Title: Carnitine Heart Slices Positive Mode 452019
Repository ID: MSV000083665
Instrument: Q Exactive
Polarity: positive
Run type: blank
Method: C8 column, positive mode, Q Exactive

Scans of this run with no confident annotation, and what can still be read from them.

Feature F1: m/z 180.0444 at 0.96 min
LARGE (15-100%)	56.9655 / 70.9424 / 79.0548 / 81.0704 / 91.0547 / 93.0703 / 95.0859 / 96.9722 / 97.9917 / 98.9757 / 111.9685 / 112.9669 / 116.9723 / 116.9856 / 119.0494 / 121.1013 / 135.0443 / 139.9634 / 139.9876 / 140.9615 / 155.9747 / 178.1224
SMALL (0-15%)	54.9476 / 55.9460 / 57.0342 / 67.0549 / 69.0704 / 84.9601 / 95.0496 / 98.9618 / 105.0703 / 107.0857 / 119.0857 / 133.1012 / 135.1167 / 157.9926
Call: By mass alone: 105.0703 C8H9+, 69.0704 C5H9+, 67.0549 C5H7+, 57.0342 C3H5O+. No formula scored well. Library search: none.

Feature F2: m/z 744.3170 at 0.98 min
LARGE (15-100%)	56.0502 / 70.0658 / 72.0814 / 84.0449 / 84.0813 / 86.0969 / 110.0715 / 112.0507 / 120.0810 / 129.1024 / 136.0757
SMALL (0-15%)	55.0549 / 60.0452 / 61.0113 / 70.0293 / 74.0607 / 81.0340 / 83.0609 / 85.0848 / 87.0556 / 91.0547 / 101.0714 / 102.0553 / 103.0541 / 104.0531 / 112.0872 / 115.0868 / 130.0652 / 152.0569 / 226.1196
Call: By mass alone: 136.0757 C8H10NO+, 129.1024 C6H13N2O+, 120.0810 C8H10N+, 112.0507 C4H6N3O+, 110.0715 C5H8N3+, 102.0553 C4H8NO2+, 91.0547 C7H7+, 86.0969 C5H12N+, 84.0813 C5H10N+, 84.0449 C4H6NO+, 83.0609 C4H7N2+, 74.0607 C3H8NO+, 72.0814 C4H10N+, 70.0658 C4H8N+, 55.0549 C4H7+. No formula scored well. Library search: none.

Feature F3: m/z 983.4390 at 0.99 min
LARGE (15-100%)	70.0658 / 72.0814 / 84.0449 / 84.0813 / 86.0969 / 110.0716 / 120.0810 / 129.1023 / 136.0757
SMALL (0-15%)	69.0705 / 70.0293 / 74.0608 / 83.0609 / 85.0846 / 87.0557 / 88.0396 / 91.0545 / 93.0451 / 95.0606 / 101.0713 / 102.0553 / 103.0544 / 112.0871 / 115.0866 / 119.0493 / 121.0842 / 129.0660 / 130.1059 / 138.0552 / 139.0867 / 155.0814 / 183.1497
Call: By mass alone: 138.0552 C7H8NO2+, 136.0757 C8H10NO+, 129.1023 C6H13N2O+, 120.0810 C8H10N+, 112.0871 C5H10N3+, 110.0716 C5H8N3+, 103.0544 C8H7+, 102.0553 C4H8NO2+, 101.0713 C4H9N2O+, 93.0451 C5H5N2+, 91.0545 C7H7+, 87.0557 C3H7N2O+, 86.0969 C5H12N+, 84.0813 C5H10N+, 84.0449 C4H6NO+, 83.0609 C4H7N2+, 74.0608 C3H8NO+, 72.0814 C4H10N+, 70.0658 C4H8N+. No formula scored well. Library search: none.

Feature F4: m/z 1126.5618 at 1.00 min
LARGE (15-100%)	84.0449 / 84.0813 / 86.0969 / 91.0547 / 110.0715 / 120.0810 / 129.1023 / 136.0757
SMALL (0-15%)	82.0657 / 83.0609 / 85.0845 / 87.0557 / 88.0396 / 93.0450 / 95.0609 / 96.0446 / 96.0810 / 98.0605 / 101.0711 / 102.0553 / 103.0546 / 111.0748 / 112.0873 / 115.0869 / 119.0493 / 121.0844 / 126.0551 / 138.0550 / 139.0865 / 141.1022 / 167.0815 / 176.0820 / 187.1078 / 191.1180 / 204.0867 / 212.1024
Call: By mass alone: 138.0550 C7H8NO2+, 136.0757 C8H10NO+, 129.1023 C6H13N2O+, 126.0551 C6H8NO2+, 120.0810 C8H10N+, 110.0715 C5H8N3+, 103.0546 C8H7+, 102.0553 C4H8NO2+, 101.0711 C4H9N2O+, 93.0450 C5H5N2+, 91.0547 C7H7+, 86.0969 C5H12N+, 84.0813 C5H10N+, 84.0449 C4H6NO+, 83.0609 C4H7N2+. No formula scored well. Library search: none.

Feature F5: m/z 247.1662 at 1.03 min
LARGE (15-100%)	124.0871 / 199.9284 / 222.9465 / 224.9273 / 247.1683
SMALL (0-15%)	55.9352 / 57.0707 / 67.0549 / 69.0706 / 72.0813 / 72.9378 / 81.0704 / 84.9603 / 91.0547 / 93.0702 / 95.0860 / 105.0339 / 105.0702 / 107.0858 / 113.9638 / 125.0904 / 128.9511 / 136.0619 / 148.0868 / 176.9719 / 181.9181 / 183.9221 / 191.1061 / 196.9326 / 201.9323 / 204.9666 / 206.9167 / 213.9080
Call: Best ion formula, uncertain: C12H19N6+.

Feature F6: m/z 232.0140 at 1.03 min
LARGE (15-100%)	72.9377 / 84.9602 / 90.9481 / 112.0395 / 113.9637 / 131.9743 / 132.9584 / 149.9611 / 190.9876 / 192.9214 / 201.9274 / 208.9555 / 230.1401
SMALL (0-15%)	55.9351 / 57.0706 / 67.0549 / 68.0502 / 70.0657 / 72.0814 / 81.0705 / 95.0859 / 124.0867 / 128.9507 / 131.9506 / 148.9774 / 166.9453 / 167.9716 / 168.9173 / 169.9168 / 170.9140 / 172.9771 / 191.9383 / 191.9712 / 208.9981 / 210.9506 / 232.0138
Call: Reads as inorganic or metal-containing ion. Estimated probability 0.65.

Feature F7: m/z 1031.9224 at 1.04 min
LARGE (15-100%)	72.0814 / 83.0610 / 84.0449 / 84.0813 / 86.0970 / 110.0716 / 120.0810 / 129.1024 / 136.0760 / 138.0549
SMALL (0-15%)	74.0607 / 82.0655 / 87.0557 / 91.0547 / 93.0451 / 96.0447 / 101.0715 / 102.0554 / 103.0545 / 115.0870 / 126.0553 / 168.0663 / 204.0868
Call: By mass alone: 138.0549 C7H8NO2+, 136.0760 C8H10NO+, 129.1024 C6H13N2O+, 126.0553 C6H8NO2+, 120.0810 C8H10N+, 110.0716 C5H8N3+, 103.0545 C8H7+, 102.0554 C4H8NO2+, 101.0715 C4H9N2O+, 93.0451 C5H5N2+, 91.0547 C7H7+, 86.0970 C5H12N+, 84.0813 C5H10N+, 84.0449 C4H6NO+, 83.0610 C4H7N2+, 74.0607 C3H8NO+, 72.0814 C4H10N+. No formula scored well. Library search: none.

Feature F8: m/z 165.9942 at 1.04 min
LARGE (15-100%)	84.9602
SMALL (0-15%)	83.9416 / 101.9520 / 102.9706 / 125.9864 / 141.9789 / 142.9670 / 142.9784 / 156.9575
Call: Reads as inorganic or metal-containing ion. Estimated probability 0.65.
